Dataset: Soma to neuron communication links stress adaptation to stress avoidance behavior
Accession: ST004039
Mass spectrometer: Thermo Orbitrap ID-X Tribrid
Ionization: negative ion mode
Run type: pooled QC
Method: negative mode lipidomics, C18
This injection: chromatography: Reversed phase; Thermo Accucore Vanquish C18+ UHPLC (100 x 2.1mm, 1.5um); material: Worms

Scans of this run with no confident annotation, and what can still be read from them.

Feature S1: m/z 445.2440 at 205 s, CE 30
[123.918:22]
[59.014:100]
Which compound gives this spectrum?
Ion formula probably C22H37O9-. A better scan would help confirm this. The spectrum may be mixed.

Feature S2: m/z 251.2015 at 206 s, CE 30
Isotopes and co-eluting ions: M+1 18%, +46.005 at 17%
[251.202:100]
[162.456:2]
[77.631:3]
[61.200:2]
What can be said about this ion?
Ion formula C16H27O2-; adduct and structure open. A better scan would help confirm this.

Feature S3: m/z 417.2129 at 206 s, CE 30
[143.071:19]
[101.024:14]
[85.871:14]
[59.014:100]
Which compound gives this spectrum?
Ion formula probably C20H33O9-. The spectrum may be mixed.

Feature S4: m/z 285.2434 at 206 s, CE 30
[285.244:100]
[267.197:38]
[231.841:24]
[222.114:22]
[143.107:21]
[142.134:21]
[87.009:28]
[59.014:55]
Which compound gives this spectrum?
Ion formula probably C17H33O3-. A better scan would help confirm this. The spectrum may be mixed.

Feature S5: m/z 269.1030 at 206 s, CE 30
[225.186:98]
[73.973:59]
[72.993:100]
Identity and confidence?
Ion formula probably C13H17O6-. A better scan would help confirm this. The spectrum may be mixed.

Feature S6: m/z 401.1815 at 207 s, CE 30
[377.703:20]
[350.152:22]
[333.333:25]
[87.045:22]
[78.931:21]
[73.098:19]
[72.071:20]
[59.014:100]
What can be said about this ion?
Ion formula probably C19H29O9-. A better scan would help confirm this. Much of the strong signal is not assigned to this ion. The spectrum may be mixed.

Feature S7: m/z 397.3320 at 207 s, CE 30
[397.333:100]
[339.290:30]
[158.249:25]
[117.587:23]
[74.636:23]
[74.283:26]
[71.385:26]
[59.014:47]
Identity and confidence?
Assigned ions: 339.290 C21H39O3-, 59.014 C2H3O2-. Ion formula C24H45O4-; adduct and structure open. The spectrum may be mixed.

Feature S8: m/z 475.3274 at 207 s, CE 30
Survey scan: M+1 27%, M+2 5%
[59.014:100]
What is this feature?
Ion formula probably C25H47O8-. A better scan would help confirm this.

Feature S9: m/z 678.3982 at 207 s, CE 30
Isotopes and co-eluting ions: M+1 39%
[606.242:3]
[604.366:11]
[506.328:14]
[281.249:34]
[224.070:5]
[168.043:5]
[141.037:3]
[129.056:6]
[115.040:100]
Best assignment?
C33H61NO11P-; most likely C31H58NO9P as [M+CH3COO]-. No structure assigned. Likely class: Glycerophospholipids.

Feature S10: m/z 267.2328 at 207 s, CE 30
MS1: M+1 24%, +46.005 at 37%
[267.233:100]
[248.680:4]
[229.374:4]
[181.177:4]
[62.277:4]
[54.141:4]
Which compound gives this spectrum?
Ion formula probably C17H31O2-. A better scan would help confirm this.

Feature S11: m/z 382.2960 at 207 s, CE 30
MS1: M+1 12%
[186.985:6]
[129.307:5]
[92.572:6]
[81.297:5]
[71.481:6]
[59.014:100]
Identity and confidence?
Ion formula C22H40NO4-; adduct and structure open. A better scan would help confirm this.

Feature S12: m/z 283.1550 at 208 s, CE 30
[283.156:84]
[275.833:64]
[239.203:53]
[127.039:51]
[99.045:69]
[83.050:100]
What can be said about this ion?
Main product ions: 127.039 C6H7O3-, 99.045 C5H7O2-, 83.050 C5H7O-. Ion formula probably C15H23O5-. The spectrum may be mixed.
Possible structures for C15H24O5 [M-H]- (probability): CC1=CCC(C(C)(O)C(O)C(O)C=C(C)C(=O)O)CC1, p=0.13 | something else, p=0.87

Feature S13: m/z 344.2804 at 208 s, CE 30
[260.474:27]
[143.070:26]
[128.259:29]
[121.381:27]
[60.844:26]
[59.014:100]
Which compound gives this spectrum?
Ion formula C19H38NO4-; adduct and structure open. A better scan would help confirm this. The spectrum may be mixed.

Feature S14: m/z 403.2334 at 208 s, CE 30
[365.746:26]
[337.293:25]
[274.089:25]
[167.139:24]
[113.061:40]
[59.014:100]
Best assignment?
Fragments: 113.061 C6H9O2-, 59.014 C2H3O2-. Ion formula probably C20H35O8-. The spectrum may be mixed.

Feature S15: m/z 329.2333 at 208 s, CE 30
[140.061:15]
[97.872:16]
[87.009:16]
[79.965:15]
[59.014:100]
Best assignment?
Ion formula probably C18H33O5-. The spectrum may be mixed.
